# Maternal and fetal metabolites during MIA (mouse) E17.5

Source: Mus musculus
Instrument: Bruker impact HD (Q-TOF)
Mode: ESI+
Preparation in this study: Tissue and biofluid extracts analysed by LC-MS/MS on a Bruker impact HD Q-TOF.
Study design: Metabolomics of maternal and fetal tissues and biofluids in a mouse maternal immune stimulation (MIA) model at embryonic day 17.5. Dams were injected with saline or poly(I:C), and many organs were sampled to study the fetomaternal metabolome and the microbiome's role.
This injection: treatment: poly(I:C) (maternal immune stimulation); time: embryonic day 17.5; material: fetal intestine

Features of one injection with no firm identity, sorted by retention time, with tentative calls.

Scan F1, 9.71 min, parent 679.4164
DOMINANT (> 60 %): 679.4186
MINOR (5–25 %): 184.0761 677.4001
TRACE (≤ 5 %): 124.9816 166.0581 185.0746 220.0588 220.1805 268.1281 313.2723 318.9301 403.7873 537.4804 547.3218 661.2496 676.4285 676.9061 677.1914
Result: Formula: undetermined. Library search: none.

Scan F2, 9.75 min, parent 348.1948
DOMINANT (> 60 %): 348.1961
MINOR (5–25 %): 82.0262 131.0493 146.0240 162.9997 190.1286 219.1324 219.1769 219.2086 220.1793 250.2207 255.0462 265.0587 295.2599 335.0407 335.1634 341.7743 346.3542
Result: Formula: undetermined. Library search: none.

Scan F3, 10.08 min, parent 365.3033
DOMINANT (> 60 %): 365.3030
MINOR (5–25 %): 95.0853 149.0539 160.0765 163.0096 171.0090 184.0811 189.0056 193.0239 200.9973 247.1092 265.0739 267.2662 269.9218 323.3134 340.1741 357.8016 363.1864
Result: Low-mass fragments fit 95.0853 C7H11+. Formula: undetermined. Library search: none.

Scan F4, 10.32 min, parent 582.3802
DOMINANT (> 60 %): 184.0746 [C5H15NO4P+] 580.4286
MAJOR (25–60 %): 397.3689 [C25H49O3+ (C3H8NO6P lost)] 582.3784 [precursor]
MINOR (5–25 %): 88.0328 104.1077 [C5H14NO+] 106.0491 [C3H8NO3+] 125.0016 142.0475 155.0026 178.0946 288.8735 301.1377 399.3841 [C25H51O3+ (C3H6NO6P lost)] 413.7876 414.7710 477.3325 [C25H50O6P+ (C3H7NO3 lost)] 580.3723
Result: Ion formula C28H57NO9P+; adduct and structure open. Class: Glycerophospholipids. This scan alone may not settle the call. (p = 0.94)

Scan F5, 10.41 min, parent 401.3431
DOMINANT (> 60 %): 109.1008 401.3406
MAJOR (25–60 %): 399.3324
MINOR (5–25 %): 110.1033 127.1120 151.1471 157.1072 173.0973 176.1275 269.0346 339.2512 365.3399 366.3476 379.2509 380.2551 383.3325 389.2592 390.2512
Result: Ion formula C27H45O2+; adduct and structure open.

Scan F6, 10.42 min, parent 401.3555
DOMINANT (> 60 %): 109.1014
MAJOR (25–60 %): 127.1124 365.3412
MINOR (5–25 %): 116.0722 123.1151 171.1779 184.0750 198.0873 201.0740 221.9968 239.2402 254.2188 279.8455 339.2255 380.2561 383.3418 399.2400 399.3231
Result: Tentative formulas, best first: C26H45N2O+, score 0.50. Top candidate: [M+H]+ of C26H44N2O. If C26H45N2O+: peaks explained: 383.3418 C26H43N2+, 127.1124 C8H15O+, 109.1014 C8H13+. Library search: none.

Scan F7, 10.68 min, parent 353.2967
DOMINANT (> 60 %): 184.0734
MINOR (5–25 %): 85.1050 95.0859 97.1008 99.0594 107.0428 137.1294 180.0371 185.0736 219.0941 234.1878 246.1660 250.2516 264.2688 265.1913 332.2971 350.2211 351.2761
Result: Low-mass fragments fit 97.1008 C7H13+, 95.0859 C7H11+. Formula: undetermined. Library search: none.

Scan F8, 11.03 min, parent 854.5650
DOMINANT (> 60 %): 854.5690 [precursor]
MAJOR (25–60 %): 146.9818 [C2H5NaO4P+] 184.0736 671.5012 795.4959 [C45H73NaO8P+ (C3H9N lost)]
MINOR (5–25 %): 513.2493 599.5037 649.5204 672.4949 673.5061 674.5087 796.5051 [C45H74NaO8P+•] 797.5196 808.0176 809.0017 851.5485 852.5124
TRACE (≤ 5 %): 283.0209
Result: Ion formula probably C48H82NNaO8P+. Class: Glycerophospholipids. (p = 0.58)

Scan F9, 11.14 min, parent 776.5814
DOMINANT (> 60 %): 184.0744 [C5H15NO4P+]
MAJOR (25–60 %): 776.5828 [precursor]
MINOR (5–25 %): 124.9994 [C2H6O4P+] 756.5482 757.5594 773.5915 774.5652
TRACE (≤ 5 %): 185.0755 204.0861 274.0934 340.2941 758.5471 772.5348 772.5782 772.6334
Result: Tentatively the lipid PC 34:1;O (C42H82NO9P, [M+H]+). (p = 0.58)

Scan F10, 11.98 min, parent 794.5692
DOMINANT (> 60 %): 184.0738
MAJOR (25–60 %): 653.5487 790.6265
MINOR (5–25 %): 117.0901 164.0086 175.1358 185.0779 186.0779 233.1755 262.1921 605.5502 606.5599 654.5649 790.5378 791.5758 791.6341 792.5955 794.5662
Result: Ion formula C45H81NO8P+; adduct and structure open.

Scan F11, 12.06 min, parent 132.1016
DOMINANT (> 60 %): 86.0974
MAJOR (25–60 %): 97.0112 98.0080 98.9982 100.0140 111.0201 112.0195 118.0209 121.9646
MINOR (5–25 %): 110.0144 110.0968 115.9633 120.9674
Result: Likely formula C6H13NO2 ([M+H]+, ion C6H14NO2+). Some main peaks are unassigned, so the spectrum may be mixed.

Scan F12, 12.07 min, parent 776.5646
DOMINANT (> 60 %): 184.0740 [C5H15NO4P+]
MINOR (5–25 %): 125.0010 [C2H6O4P+] 146.9812 385.2739 597.4888 721.4745 774.5948 776.5690 [precursor]
TRACE (≤ 5 %): 185.0761 392.2884 575.5099 577.5260 635.5355 722.4877 723.4954 772.5803 773.6184 775.0226
Result: Ion formula probably C45H79NO7P+. (p = 0.63)

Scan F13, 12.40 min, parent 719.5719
DOMINANT (> 60 %): 184.0741 [C5H15NO4P+]
MAJOR (25–60 %): 719.5690 [precursor]
MINOR (5–25 %): 538.5220 [C34H68NO3+ (C5H12NO4P lost)] 556.5317 [C34H70NO4+ (C5H10NO3P lost)] 557.5332 577.5197 578.5261 [C33H73NO4P+ (C6H7NO3 lost)]
TRACE (≤ 5 %): 125.0000 185.0762 266.2852 284.2950 539.5219 579.5303
Result: Likely formula C39H79N2O7P ([M+H]+, ion C39H80N2O7P+). (p = 0.84)

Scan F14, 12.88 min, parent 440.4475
DOMINANT (> 60 %): 244.2641 [C15H34NO+ (C13H24O lost)] 440.4479 [precursor]
MINOR (5–25 %): 226.2560 241.2149 245.2672
TRACE (≤ 5 %): 162.9871 183.2148 199.0287 213.1845 [C13H25O2+] 227.2534 240.9544 241.2419 248.0641 252.9784 272.2950 [C17H38NO+ (C11H20O lost)] 399.2781 415.7509 438.2754
Result: Ion formula probably C28H58NO2+. This scan alone may not settle the call. (p = 0.78)

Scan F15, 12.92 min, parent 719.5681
DOMINANT (> 60 %): 184.0737 [C5H15NO4P+]
MAJOR (25–60 %): 719.5698 [precursor]
MINOR (5–25 %): 87.0437 [C4H7O2+] 577.5189
TRACE (≤ 5 %): 124.9972 185.0810 [C9H13O4+] 265.2724 279.2670 578.5254 717.5507
Result: Likely formula C39H79N2O7P ([M+H]+, ion C39H80N2O7P+). (p = 0.86)
